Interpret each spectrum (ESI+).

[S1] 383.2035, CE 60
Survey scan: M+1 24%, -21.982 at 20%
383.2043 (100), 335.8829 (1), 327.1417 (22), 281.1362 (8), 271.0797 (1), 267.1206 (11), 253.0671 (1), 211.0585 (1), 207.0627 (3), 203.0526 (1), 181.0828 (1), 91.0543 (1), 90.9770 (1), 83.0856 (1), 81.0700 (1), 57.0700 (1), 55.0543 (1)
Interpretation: Likely Tributyl citrate, CCCCOC(=O)CC(O)(CC(=O)OCCCC)C(=O)OCCCC (C18H32O7, [M+Na]+). Likely class: Carboxylic acids and derivatives. Retention 9.6 min.
Peak assignments: 81.0700 = C6H9+; 91.0543 = C7H7+; 203.0526 = C6H12NaO6+; 207.0627 = C9H12NaO4+; 211.0585 = C8H12NaO5+; 267.1206 = C12H20NaO5+; 271.0797 = C10H16NaO7+; 281.1362 = C13H22NaO5+; 327.1417 = C14H24NaO7+ loss of C4H8; 383.2043 = C18H32NaO7+ precursor
Chance of each structure for C18H32O7 [M+Na]+: Tributyl citrate, CCCCOC(=O)CC(O)(CC(=O)OCCCC)C(=O)OCCCC: 0.86; tris(2-methylpropyl) 2-hydroxypropane-1,2,3-tricarboxylate, CC(C)COC(=O)CC(O)(CC(=O)OCC(C)C)C(=O)OCC(C)C: 0.06; none of these: 0.08

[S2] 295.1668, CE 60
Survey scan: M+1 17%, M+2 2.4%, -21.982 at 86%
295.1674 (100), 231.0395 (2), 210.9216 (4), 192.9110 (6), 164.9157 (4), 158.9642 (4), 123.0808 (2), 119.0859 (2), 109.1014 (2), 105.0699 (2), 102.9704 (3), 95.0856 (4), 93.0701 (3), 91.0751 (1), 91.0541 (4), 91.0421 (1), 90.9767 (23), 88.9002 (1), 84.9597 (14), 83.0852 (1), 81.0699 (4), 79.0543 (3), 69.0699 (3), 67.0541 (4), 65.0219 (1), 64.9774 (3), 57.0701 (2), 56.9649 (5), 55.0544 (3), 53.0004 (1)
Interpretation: Best ion formula, uncertain: C18H24NaO2+. Another ion of the same compound would help confirm this. Retention 9.6 min.

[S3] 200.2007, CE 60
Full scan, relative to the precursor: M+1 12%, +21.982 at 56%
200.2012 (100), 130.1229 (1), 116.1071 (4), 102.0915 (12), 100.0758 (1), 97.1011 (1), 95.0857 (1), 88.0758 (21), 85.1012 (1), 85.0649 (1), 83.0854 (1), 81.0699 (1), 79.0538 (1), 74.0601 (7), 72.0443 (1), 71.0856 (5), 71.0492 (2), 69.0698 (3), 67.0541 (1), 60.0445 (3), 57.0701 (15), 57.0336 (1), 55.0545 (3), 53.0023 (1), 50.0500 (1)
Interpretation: [M+H]+ of C12H25NO; probably Dodecanamide, CCCCCCCCCCCC(N)=O or a near isomer. Likely class: Fatty Acyls. Retention 9.6 min.
Peak assignments: 55.0545 = C4H7+; 57.0336 = C3H5O+; 57.0701 = C4H9+; 60.0445 = C2H6NO+; 67.0541 = C5H7+; 69.0698 = C5H9+; 71.0492 = C4H7O+; 71.0856 = C5H11+; 72.0443 = C3H6NO+; 74.0601 = C3H8NO+; 81.0699 = C6H9+; 83.0854 = C6H11+; 85.1012 = C6H13+; 88.0758 = C4H10NO+; 95.0857 = C7H11+; 102.0915 = C5H12NO+ loss of C7H14; 116.1071 = C6H14NO+ loss of C6H12; 130.1229 = C7H16NO+ loss of C5H10; 200.2012 = C12H26NO+ precursor
Chance of each structure for C12H25NO [M+H]+: Dodecanamide, CCCCCCCCCCCC(N)=O: 0.76; none of these: 0.24

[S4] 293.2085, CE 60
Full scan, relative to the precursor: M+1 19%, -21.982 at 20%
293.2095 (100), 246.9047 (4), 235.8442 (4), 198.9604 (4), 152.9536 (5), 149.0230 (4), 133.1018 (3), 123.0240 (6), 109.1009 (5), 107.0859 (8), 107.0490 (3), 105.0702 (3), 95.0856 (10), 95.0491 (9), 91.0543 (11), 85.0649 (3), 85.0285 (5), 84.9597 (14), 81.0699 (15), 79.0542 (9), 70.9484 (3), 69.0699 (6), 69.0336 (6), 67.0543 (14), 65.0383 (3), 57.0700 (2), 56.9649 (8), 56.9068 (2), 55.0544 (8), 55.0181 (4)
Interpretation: By mass alone: 109.1009 C8H13+, 95.0856 C7H11+, 91.0543 C7H7+, 85.0649 C5H9O+, 85.0285 C4H5O2+, 81.0699 C6H9+, 79.0542 C6H7+, 69.0699 C5H9+, 69.0336 C4H5O+, 67.0543 C5H7+, 65.0383 C5H5+, 57.0700 C4H9+, 55.0544 C4H7+, 55.0181 C3H3O+. Retention 9.6 min.

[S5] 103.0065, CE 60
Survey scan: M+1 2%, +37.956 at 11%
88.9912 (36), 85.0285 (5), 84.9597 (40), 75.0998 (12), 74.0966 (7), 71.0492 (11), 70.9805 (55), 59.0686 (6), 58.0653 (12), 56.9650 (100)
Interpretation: Probably not a sample metabolite as such: calcium adduct ion, CaC2H7O2+. Retention 9.6 min.

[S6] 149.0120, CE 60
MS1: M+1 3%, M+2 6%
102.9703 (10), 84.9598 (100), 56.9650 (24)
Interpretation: Probably not a sample metabolite as such: calcium adduct ion, CaC3H9O4+. Retention 9.6 min.

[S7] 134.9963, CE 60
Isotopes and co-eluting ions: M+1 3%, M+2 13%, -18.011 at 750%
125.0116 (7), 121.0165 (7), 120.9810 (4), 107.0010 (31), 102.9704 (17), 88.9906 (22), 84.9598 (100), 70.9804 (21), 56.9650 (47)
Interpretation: Probably not a sample metabolite as such: calcium adduct ion, CaC2H7O4+. Retention 9.6 min.

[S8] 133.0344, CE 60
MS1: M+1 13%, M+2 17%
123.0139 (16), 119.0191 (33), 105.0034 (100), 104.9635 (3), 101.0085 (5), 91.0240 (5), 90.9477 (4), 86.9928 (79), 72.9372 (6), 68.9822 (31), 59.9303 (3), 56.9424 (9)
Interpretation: Probably not a sample metabolite as such: magnesium adduct ion, MgC3H9O4+. Retention 9.7 min.

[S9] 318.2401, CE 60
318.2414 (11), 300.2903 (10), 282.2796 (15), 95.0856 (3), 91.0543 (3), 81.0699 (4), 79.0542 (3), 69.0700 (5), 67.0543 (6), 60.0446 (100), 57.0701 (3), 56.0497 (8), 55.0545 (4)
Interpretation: By mass alone: 67.0543 C5H7+, 60.0446 C2H6NO+, 56.0497 C3H6N+. Formula candidates: C18H33NNaO2+ 0.11. The spectrum may be mixed. Retention 9.7 min.

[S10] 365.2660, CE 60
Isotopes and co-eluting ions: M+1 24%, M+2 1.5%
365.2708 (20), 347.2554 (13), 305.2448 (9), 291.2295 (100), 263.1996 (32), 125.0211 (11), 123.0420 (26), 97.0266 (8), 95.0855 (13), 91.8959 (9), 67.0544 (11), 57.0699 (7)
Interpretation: Best ion formula, uncertain: C20H38NaO4+. Retention 9.7 min.
Peak assignments: 57.0699 = C4H9+; 67.0544 = C5H7+; 95.0855 = C7H11+; 97.0266 = C3H6NaO2+; 123.0420 = C5H8NaO2+; 125.0211 = C4H6NaO3+; 291.2295 = C17H32NaO2+ loss of C3H6O2; 305.2448 = C18H34NaO2+ loss of C2H4O2; 347.2554 = C20H36NaO3+ loss of H2O; 365.2708 = C20H38NaO4+ precursor

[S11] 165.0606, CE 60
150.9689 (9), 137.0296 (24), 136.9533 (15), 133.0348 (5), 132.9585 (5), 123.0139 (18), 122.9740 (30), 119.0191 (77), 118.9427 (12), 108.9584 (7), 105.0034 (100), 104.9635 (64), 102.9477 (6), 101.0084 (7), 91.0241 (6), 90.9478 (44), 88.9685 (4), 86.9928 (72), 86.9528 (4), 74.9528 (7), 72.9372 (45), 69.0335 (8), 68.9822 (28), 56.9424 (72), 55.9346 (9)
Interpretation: Probably not a sample metabolite as such: magnesium adduct ion, MgC4H13O5+. The spectrum may be mixed. Retention 9.7 min.

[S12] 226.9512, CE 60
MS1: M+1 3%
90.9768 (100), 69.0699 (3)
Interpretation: Probably not a sample metabolite as such: salt cluster ion, C3H3O6Na4+. Retention 9.7 min.

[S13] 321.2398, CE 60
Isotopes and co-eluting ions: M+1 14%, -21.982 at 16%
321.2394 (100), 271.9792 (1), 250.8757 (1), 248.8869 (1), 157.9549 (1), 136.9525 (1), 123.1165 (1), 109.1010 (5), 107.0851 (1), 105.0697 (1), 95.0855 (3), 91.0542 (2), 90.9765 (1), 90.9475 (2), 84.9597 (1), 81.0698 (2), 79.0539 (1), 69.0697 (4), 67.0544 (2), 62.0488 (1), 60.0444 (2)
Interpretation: Best ion formula, uncertain: C18H34NaO3+. Retention 9.7 min.
Peak assignments: 67.0544 = C5H7+; 69.0697 = C5H9+; 79.0539 = C6H7+; 81.0698 = C6H9+; 91.0542 = C7H7+; 95.0855 = C7H11+; 105.0697 = C8H9+; 107.0851 = C8H11+; 109.1010 = C8H13+; 123.1165 = C9H15+; 321.2394 = C18H34NaO3+ precursor
Chance of each structure for C18H34O3 [M+Na]+: FA 18:1+1O, CCCCCCCCC1OC1CCCCCCCC(=O)O: 0.08; 12-Oxooctadecanoic acid, CCCCCCC(=O)CCCCCCCCCCC(=O)O: 0.04; none of these: 0.88

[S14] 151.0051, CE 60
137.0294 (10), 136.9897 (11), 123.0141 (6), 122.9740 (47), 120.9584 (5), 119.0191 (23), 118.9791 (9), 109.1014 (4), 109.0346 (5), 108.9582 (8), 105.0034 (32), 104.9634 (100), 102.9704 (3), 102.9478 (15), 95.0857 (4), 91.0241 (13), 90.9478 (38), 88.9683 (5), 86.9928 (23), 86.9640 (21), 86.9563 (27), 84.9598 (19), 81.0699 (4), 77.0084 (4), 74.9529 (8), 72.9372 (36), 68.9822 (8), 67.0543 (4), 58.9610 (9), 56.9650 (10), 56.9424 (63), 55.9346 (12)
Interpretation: Likely inorganic or metal-containing ion. The spectrum may be mixed. Retention 9.7 min.

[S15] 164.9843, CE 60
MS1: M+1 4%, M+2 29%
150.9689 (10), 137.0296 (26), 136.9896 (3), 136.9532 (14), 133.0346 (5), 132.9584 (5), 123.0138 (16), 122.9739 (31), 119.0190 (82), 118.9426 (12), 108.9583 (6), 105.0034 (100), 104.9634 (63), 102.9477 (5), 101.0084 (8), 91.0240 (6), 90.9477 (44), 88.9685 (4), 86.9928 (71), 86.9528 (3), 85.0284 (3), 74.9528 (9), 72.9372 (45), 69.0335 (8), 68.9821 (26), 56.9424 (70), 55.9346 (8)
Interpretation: Likely inorganic or metal-containing ion. Retention 9.7 min.

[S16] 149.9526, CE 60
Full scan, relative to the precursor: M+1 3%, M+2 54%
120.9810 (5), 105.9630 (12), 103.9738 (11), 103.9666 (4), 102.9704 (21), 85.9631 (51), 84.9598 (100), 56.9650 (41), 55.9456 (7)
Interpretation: Likely inorganic or metal-containing ion. Retention 9.7 min.

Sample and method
Source: Cormus domestica
MS platform: Thermo Q Exactive Orbitrap
Run details: extract: ethanol:water 4:1; time: T3 (ripening stage 3); method: positive mode, data-dependent top5 MS2; material: fruit; chromatography: Reversed phase; ACQUITY UPLC BEH C18 (100 x 2.1mm,1.7um)
Project: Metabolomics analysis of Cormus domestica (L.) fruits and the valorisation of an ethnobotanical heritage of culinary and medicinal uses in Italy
